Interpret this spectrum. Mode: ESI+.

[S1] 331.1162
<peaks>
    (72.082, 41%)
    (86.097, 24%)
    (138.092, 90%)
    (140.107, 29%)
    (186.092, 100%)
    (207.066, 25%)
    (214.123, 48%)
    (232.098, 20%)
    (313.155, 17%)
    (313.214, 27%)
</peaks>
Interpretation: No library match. No confident formula. Small ions: 140.107 C8H14NO+, 138.092 C8H12NO+, 86.097 C5H12N+, 72.082 C4H10N+. Often a marker: 86.097 (leucine or isoleucine immonium); isomers are possible. It comes off at 11.1 min.

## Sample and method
Source given for the study: cereal vinegar sediment (food)
Instrument: Q Exactive HF-X
Sample metadata: method: positive mode, HSS T3, Q Exactive HF-X; extract: 80% methanol; material: cereal vinegar sediment
Project: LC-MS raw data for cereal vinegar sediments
